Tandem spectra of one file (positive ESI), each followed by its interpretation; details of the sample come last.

{"spectrum": 1, "prec_mz": 844.5074, "precursor_charge": "1+", "peakList": [[60.0816,4,"C3H10N+"],[86.0972,20,"C5H12N+"],[91.9312,5],[125.0003,7],[184.0738,100],[185.0771,2],[503.1568,7],[844.4987,11]]}
Annotation: Ion formula probably C42H80KNO11P+. This ion alone may not settle the call. tR 576 s.

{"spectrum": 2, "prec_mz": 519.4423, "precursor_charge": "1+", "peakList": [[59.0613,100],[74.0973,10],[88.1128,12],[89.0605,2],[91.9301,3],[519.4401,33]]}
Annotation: Ion formula C31H60NaO4+; adduct and structure open. This ion alone may not settle the call. Much of the strong signal is not assigned to this ion. tR 584 s.

{"spectrum": 3, "prec_mz": 441.3954, "precursor_charge": "1+", "peakList": [[55.0551,5,"C4H7+"],[57.0709,24,"C4H9+"],[59.0613,100],[71.0864,32,"C5H11+"],[83.0500,5,"C5H7O+"],[85.1019,16,"C6H13+"],[88.1127,8],[91.9309,7],[101.0603,33,"C5H9O2+"],[111.0445,35,"C6H7O2+"],[129.0548,30,"C6H9O3+"],[147.0654,9,"C6H11O4+"],[241.1803,5,"C14H25O3+"],[304.8962,4]]}
Annotation: Likely formula C27H52O4 ([M+H]+, ion C27H53O4+). Likely class: Fatty Acyls. tR 574 s.
Possible structures for C27H52O4 [M+H]+ (probability): 0.14 CCCCCCCCCCCCCOC(=O)CCCCC(=O)OCCCCCCCC (in silico) | 0.86 other

{"spectrum": 4, "prec_mz": 441.3941, "precursor_charge": "1+", "peakList": [[57.0708,51,"C4H9+"],[59.0613,100],[71.0864,66,"C5H11+"],[85.1019,28,"C6H13+"],[88.1128,11],[91.9300,56],[101.0603,45,"C5H9O2+"],[105.0137,6],[111.0447,29,"C6H7O2+"],[129.0551,56,"C6H9O3+"],[147.0656,29,"C6H11O4+"],[192.8130,7],[210.7594,7],[386.4134,8]]}
Annotation: Likely formula C27H52O4 ([M+H]+, ion C27H53O4+). Likely class: Fatty Acyls. tR 554 s.
Possible structures for C27H52O4 [M+H]+ (probability): 0.14 CCCCCCCCCCCCCOC(=O)CCCCC(=O)OCCCCCCCC (in silico) | 0.86 other

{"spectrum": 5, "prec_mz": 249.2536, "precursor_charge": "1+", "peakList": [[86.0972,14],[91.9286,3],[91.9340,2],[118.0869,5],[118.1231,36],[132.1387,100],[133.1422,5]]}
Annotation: Low-mass fragments fit 132.1387 C7H18NO+, 118.1231 C6H16NO+. tR 553 s.

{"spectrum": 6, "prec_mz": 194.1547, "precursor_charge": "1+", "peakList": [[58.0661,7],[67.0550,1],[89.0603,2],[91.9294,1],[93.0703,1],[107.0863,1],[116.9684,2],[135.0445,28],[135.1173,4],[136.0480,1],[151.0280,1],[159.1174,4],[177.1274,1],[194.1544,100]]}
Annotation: Likely formula C12H19NO ([M+H]+, ion C12H20NO+). tR 570 s.

{"spectrum": 7, "prec_mz": 551.3291, "precursor_charge": "1+", "peakList": [[57.0708,26,"C4H9+"],[59.0613,20],[75.8991,4],[88.1128,6],[91.9304,35],[102.1285,9],[213.8026,4],[327.0784,100,"C18H16O4P+"],[383.1415,63,"C22H24O4P+ (loss of C12H24)"],[439.2044,88,"C26H32O4P+ (loss of C8H16)"],[440.2082,5],[495.2664,56,"C30H40O4P+ (loss of C4H8)"],[496.2695,19],[551.3281,32,"C34H48O4P+ precursor"]]}
Annotation: Tentatively bis(2,4-ditert-butylphenyl) phenyl phosphate, CC(C)(C)c1ccc(OP(=O)(Oc2ccccc2)Oc2ccc(C(C)(C)C)cc2C(C)(C)C)c(C(C)(C)C)c1 (C34H47O4P, [M+H]+). Likely class: Organic phosphoric acids and derivatives. tR 557 s.
Possible structures for C34H47O4P [M+H]+ (probability): 0.67 bis(2,4-ditert-butylphenyl) phenyl phosphate, CC(C)(C)c1ccc(OP(=O)(Oc2ccccc2)Oc2ccc(C(C)(C)C)cc2C(C)(C)C)c(C(C)(C)C)c1 | 0.33 other

{"spectrum": 8, "prec_mz": 824.5583, "precursor_charge": "1+", "peakList": [[60.0818,3],[86.0972,18,"C5H12N+"],[125.0004,11],[184.0738,100],[185.0766,3],[756.5554,9],[757.5518,3],[788.5848,4]]}
Annotation: Probably PC 36:2, C44H84NO8P, as [M+K]+. This ion alone may not settle the call. tR 578 s.

{"spectrum": 9, "prec_mz": 441.3947, "precursor_charge": "1+", "peakList": [[55.0553,7,"C4H7+"],[57.0707,34,"C4H9+"],[59.0613,100],[71.0864,45,"C5H11+"],[85.1018,27,"C6H13+"],[88.1127,11],[91.9289,25],[91.9351,8],[101.0605,46,"C5H9O2+"],[111.0446,43,"C6H7O2+"],[124.9600,5],[129.0549,50,"C6H9O3+"],[147.0656,20,"C6H11O4+"],[217.2099,6]]}
Annotation: Likely formula C27H52O4 ([M+H]+, ion C27H53O4+). Likely class: Fatty Acyls. tR 565 s.
Possible structures for C27H52O4 [M+H]+ (probability): 0.14 CCCCCCCCCCCCCOC(=O)CCCCC(=O)OCCCCCCCC (in silico) | 0.86 other

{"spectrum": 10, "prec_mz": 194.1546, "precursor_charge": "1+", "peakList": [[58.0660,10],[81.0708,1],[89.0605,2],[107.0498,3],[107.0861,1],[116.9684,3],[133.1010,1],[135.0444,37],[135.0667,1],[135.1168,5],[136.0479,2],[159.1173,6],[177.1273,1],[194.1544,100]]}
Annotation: Likely formula C12H19NO ([M+H]+, ion C12H20NO+). tR 579 s.

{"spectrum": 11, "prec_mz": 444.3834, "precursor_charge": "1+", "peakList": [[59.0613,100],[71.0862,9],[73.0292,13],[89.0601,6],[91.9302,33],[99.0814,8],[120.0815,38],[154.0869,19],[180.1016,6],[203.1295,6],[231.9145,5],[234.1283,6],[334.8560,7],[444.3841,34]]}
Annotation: Ion formula probably C29H50NO2+. This ion alone may not settle the call. Much of the strong signal is not assigned to this ion. tR 562 s.

{"spectrum": 12, "prec_mz": 461.3638, "precursor_charge": "1+", "peakList": [[57.0708,25,"C4H9+"],[59.0613,100],[71.0863,34,"C5H11+"],[85.1019,39,"C6H13+"],[91.9331,3],[99.1176,3],[149.0240,35,"C8H5O3+"],[269.8911,3],[363.6896,3]]}
Annotation: Ion formula C29H49O4+; adduct and structure open. Likely class: Benzene and substituted derivatives. tR 582 s.

{"spectrum": 13, "prec_mz": 441.3951, "precursor_charge": "1+", "peakList": [[57.0709,32,"C4H9+"],[59.0613,100],[71.0865,45,"C5H11+"],[85.1021,24,"C6H13+"],[88.1129,8],[91.9283,11],[91.9339,10],[101.0602,40,"C5H9O2+"],[111.0449,29,"C6H7O2+"],[126.9058,4],[129.0551,41,"C6H9O3+"],[147.0652,9,"C6H11O4+"],[197.9045,4],[253.7590,5]]}
Annotation: Likely formula C27H52O4 ([M+H]+, ion C27H53O4+). Likely class: Fatty Acyls. tR 584 s.
Possible structures for C27H52O4 [M+H]+ (probability): 0.14 CCCCCCCCCCCCCOC(=O)CCCCC(=O)OCCCCCCCC (in silico) | 0.86 other

{"spectrum": 14, "prec_mz": 263.2693, "precursor_charge": "1+", "peakList": [[86.0972,16,"C5H12N+ (loss of C9H23NO2)"],[91.9318,5],[132.1387,100,"C7H18NO+ (loss of C7H17NO)"],[133.1421,5],[162.0079,2],[219.1748,15]]}
Annotation: Ion formula probably C14H35N2O2+. tR 560 s.

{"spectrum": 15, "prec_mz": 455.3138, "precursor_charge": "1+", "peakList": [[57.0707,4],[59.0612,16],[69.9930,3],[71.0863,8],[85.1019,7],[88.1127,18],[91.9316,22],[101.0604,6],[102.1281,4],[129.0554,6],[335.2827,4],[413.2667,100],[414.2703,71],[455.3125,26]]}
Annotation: Ion formula probably C27H44NaO4+. tR 559 s.

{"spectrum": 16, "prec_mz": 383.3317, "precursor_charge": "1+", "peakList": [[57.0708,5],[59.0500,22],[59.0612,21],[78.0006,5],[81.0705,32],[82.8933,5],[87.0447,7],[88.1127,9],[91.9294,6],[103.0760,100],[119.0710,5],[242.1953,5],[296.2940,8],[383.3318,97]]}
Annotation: Ion formula C27H43O+; adduct and structure open. This scan alone may not settle the call. tR 561 s.

{"spectrum": 17, "prec_mz": 890.5463, "precursor_charge": "1+", "peakList": [[86.0972,19,"C5H12N+"],[91.9290,6],[125.0003,10],[184.0738,100],[185.0768,2],[198.0898,4],[890.5468,12,"C47H82NNaO11P+ precursor"]]}
Annotation: Ion formula probably C47H82NNaO11P+. This ion alone may not settle the call. tR 555 s.

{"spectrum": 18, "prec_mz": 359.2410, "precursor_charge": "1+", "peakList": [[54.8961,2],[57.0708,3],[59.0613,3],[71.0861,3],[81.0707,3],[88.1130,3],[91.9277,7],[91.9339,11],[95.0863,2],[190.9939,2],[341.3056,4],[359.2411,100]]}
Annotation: Ion formula C17H36NaO6+; adduct and structure open. This ion alone may not settle the call. tR 585 s.

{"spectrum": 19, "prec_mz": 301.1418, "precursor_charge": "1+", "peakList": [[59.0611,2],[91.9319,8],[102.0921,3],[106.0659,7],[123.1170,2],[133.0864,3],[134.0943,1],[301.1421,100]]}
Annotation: Low-mass fragments fit 106.0659 C7H8N+, 59.0611 C2H7N2+. tR 571 s.

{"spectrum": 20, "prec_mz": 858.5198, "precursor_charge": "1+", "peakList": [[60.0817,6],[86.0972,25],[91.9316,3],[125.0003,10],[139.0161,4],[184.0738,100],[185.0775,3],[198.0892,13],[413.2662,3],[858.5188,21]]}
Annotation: Low-mass fragments fit 86.0972 C5H12N+, 60.0817 C3H10N+. tR 572 s.

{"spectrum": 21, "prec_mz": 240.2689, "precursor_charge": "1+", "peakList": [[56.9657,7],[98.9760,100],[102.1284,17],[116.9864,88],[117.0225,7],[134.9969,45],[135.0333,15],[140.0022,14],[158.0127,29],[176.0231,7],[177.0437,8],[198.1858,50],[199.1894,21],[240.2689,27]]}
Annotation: Ion formula C16H34N+; adduct and structure open. This scan alone may not settle the call. Much of the strong signal is not assigned to this ion. tR 575 s.

{"spectrum": 22, "prec_mz": 824.5593, "precursor_charge": "1+", "peakList": [[59.0612,4],[60.0817,2],[86.0971,16,"C5H12N+"],[91.9310,3],[125.0000,13],[184.0739,100],[756.5516,2],[788.5748,6],[824.5562,2,"C44H84KNO8P+ precursor"]]}
Annotation: Probably PC 36:2, C44H84NO8P, as [M+K]+. This ion alone may not settle the call. tR 570 s.

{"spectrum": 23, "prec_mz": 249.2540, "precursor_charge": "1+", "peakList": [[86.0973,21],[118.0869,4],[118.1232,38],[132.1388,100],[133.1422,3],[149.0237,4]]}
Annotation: Low-mass fragments fit 132.1388 C7H18NO+, 118.1232 C6H16NO+. tR 574 s.

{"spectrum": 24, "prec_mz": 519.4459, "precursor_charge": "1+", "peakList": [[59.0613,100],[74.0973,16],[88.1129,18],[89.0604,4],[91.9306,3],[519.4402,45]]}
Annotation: Low-mass fragments fit 88.1129 C5H14N+, 74.0973 C4H12N+, 59.0613 C2H7N2+. tR 575 s.

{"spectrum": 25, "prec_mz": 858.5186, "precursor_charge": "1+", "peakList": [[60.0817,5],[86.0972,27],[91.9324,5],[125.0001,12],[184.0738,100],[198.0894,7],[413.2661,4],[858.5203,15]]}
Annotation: Low-mass fragments fit 86.0972 C5H12N+, 60.0817 C3H10N+. tR 563 s.

{"spectrum": 26, "prec_mz": 719.5704, "precursor_charge": "1+", "peakList": [[59.0613,3],[86.0973,15,"C5H12N+"],[91.9290,16],[91.9353,4],[99.8890,2],[117.1299,2],[120.0087,2],[125.0004,11],[184.0737,100],[237.1612,3],[253.3158,2],[415.8611,3],[455.9104,2],[625.9456,3]]}
Annotation: Likely formula C39H79N2O7P ([M+H]+, ion C39H80N2O7P+). tR 565 s.

{"spectrum": 27, "prec_mz": 263.2698, "precursor_charge": "1+", "peakList": [[86.0972,13,"C5H12N+ (loss of C9H23NO2)"],[132.1387,100,"C7H18NO+ (loss of C7H17NO)"],[133.1420,5],[219.1747,15]]}
Annotation: Ion formula probably C14H35N2O2+. tR 579 s.

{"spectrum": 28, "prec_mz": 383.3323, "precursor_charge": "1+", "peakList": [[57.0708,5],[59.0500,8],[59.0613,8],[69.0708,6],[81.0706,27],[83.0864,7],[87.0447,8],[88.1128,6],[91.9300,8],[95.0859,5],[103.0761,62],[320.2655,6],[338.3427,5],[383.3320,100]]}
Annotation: Ion formula C27H43O+; adduct and structure open. This scan alone may not settle the call. tR 584 s.

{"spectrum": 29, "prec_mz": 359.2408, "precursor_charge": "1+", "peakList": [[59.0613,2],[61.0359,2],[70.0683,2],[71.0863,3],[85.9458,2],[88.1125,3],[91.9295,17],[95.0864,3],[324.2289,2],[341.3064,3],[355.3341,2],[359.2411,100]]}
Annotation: Ion formula C17H36NaO6+; adduct and structure open. This ion alone may not settle the call. tR 567 s.

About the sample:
Species: Homo sapiens
Mass spectrometer: Q-Exactive
Preparation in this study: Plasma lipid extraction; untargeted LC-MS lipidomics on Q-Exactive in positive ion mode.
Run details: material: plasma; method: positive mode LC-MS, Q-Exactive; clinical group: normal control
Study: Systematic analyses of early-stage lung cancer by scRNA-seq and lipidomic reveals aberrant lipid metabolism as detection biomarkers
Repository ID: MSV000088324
